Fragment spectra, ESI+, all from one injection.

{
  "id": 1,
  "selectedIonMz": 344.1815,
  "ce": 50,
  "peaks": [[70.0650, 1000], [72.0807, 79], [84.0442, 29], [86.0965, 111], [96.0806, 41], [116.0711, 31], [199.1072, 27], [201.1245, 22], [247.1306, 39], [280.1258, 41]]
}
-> Tentatively Pro-Glu-Val, CC(C)C(NC(=O)C(CCC(=O)O)NC(=O)C1CCCN1)C(=O)O or a related isomer (C15H25N3O6, [M+H]+). (p = 0.52). RT = 550 s.
Chance of each structure for C15H25N3O6 [M+H]+: Pro-Glu-Val, CC(C)C(NC(=O)C(CCC(=O)O)NC(=O)C1CCCN1)C(=O)O (43%) | not listed (57%)
Assigned peaks: 70.0650 C4H8N+ | 72.0807 C4H10N+ | 86.0965 C5H12N+ | 96.0806 C6H10N+

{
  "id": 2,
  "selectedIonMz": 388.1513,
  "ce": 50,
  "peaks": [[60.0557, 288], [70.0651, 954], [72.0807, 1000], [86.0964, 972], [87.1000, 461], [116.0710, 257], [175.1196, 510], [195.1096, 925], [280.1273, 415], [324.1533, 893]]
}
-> By mass alone: 116.0710 C5H10NO2+, 86.0964 C5H12N+, 72.0807 C4H10N+, 70.0651 C4H8N+. Formula: undetermined. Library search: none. The spectrum may be mixed. RT = 550 s

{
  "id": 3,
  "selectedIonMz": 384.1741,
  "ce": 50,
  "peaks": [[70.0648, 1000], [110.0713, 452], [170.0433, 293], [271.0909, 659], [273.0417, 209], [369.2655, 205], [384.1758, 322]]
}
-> Ion C15H27N3NaO7+, likely [M+Na]+ of C15H27N3O7; structure open. A better scan would help confirm this. (p = 0.93). RT = 550 s.
Assigned peaks: 70.0648 C4H8N+ | 110.0713 C5H8N3+ | 170.0433 C5H9NNaO4+ | 271.0909 C9H16N2NaO6+ | 384.1758 precursor

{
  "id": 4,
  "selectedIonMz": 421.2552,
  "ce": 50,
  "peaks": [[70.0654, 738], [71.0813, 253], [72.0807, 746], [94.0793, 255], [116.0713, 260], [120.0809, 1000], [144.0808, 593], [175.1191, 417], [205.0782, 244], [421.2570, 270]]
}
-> Tentative composition C20H33N6O4+. (p = 0.81). RT = 550 s.
Chance of each structure for C20H32N6O4 [M+H]+: phenylalanylvalylarginine, CC(C)C(NC(=O)C(N)Cc1ccccc1)C(=O)NC(CCCN=C(N)N)C(=O)O (17%) | Val-Phe-Arg, CC(C)C(N)C(=O)NC(Cc1ccccc1)C(=O)NC(CCCN=C(N)N)C(=O)O (11%) | Phe-Arg-Val, CC(C)C(NC(=O)C(CCCN=C(N)N)NC(=O)C(N)Cc1ccccc1)C(=O)O (5%) | not listed (67%)
Assigned peaks: 70.0654 C4H8N+ | 72.0807 C4H10N+ | 116.0713 C5H10NO2+ | 120.0809 C8H10N+ | 144.0808 C10H10N+ | 175.1191 C6H15N4O2+ | 421.2570 precursor

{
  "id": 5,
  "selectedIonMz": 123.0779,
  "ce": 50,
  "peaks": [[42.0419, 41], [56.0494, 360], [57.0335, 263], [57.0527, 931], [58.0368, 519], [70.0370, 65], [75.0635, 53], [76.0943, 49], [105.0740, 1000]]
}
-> By mass alone: 57.0335 C3H5O+, 56.0494 C3H6N+. Formula: undetermined. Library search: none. The spectrum may be mixed. RT = 551 s

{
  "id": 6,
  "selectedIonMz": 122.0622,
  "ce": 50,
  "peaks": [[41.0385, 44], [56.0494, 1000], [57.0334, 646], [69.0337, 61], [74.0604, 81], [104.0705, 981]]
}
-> By mass alone: 74.0604 C3H8NO+, 69.0337 C4H5O+. Formula: undetermined. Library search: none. The spectrum may be mixed. RT = 551 s

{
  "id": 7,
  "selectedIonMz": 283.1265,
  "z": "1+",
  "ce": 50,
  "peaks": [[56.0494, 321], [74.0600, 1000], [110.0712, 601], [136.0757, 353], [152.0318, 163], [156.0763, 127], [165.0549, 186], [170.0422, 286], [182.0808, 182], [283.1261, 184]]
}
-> Ion C11H20N2NaO5+, likely [M+Na]+ of C11H20N2O5; structure open. Likely class: Carboxylic acids and derivatives. A better scan would help confirm this. (p = 0.92) The spectrum may be mixed. RT = 551 s.
Assigned peaks: 56.0494 C3H6N+ | 74.0600 C3H8NO+ | 136.0757 C8H10NO+ | 152.0318 C5H7NNaO3+ | 165.0549 C9H9O3+ | 170.0422 C5H9NNaO4+ | 182.0808 C9H12NO3+ | 283.1261 precursor

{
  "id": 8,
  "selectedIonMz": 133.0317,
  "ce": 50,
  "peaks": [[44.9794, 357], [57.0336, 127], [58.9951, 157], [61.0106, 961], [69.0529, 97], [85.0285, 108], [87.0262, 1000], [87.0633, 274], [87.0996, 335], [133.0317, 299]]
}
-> Ion C5H9O2S+, likely [M+H]+ of C5H8O2S; structure open. (p = 0.72) The spectrum may be mixed. RT = 551 s.
Chance of each structure for C5H8O2S [M+H]+: 3-methylsulfanyloxolan-2-one, CSC1CCOC1=O (19%) | not listed (81%)
Assigned peaks: 44.9794 CHS+ (loss of C4H8O2) | 57.0336 C3H5O+ (loss of C2H4OS) | 58.9951 C2H3S+ (loss of C3H6O2) | 61.0106 C2H5S+ (loss of C3H4O2) | 85.0285 C4H5O2+ (loss of CH4S) | 87.0262 C4H7S+ (loss of CH2O2) | 133.0317 precursor

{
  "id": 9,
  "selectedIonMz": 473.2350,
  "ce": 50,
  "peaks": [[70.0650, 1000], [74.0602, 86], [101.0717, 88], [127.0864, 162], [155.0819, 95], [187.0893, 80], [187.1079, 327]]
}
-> Ion C19H33N6O8+, likely [M+H]+ of C19H32N6O8; structure open. Likely class: Polypeptides. (p = 0.85). RT = 551 s.
Assigned peaks: 70.0650 C4H8N+ | 74.0602 C3H8NO+ | 101.0717 C4H9N2O+ | 127.0864 C6H11N2O+ | 155.0819 C7H11N2O2+ | 187.1079 C8H15N2O3+

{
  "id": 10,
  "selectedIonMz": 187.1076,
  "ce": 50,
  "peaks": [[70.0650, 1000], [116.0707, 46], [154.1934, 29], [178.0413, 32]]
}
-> Ion C8H15N2O3+, likely [M+H]+ of C8H14N2O3; structure open. Likely class: Carboxylic acids and derivatives. (p = 0.85). RT = 551 s.
Chance of each structure for C8H14N2O3 [M+H]+: Alanyl-proline, CC(N)C(=O)N1CCCC1C(=O)O (38%) | Methyl prolylglycinate, COC(=O)CNC(=O)C1CCCN1 (4%) | not listed (58%)
Assigned peaks: 70.0650 C4H8N+ | 116.0707 C5H10NO2+ (loss of C3H5NO)

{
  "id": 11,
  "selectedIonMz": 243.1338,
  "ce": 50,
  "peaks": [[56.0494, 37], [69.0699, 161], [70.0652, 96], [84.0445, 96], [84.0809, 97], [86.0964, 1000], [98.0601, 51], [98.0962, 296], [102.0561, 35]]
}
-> The ion is C11H19N2O4+. A better scan would help confirm this. (p = 0.97) The spectrum may be mixed. RT = 551 s.
Assigned peaks: 69.0699 C5H9+ | 70.0652 C4H8N+ | 84.0445 C4H6NO+ | 84.0809 C5H10N+ | 86.0964 C5H12N+ | 98.0601 C5H8NO+ | 98.0962 C6H12N+

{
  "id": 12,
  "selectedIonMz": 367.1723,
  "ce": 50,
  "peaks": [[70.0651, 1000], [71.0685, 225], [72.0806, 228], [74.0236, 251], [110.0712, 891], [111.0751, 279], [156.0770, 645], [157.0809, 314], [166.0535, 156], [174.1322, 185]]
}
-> Ion C14H28N3O6S+, likely [M+H]+ of C14H27N3O6S; structure open. Likely class: Polypeptides. The selected precursor is its M+1 isotope peak. (p = 0.92) The spectrum may be mixed. RT = 551 s

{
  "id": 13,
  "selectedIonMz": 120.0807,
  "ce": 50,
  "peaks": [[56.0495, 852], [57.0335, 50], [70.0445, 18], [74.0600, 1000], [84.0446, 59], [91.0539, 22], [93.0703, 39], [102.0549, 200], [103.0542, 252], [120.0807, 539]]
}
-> The ion is C8H10N+. May be an in-source fragment. The spectrum may be mixed. RT = 552 s

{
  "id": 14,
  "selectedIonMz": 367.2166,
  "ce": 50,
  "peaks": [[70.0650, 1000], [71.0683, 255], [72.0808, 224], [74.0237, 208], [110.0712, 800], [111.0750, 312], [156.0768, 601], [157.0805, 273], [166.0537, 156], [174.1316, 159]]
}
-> Tentatively CCC(C)C(NC(=O)C1CCCN1)C(=O)NC(Cc1cnc[nH]1)C(=O)O or a related isomer (C17H27N5O4, [M+H]+). The selected precursor is its M+1 isotope peak. (p = 0.50) The spectrum may be mixed. RT = 552 s

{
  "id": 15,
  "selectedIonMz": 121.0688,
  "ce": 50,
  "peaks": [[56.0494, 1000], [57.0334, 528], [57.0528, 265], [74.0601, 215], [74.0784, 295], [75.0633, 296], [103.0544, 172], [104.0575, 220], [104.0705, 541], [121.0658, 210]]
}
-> The ion is C4H10NO3+. The selected precursor is its M+1 isotope peak. RT = 553 s

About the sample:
Species: Escherichia coli
Instrument: Thermo Orbitrap Exploris 240
Dose: 4x MIC
Time: 4 h
Strain: clinical isolate
Material: culture supernatant
Study: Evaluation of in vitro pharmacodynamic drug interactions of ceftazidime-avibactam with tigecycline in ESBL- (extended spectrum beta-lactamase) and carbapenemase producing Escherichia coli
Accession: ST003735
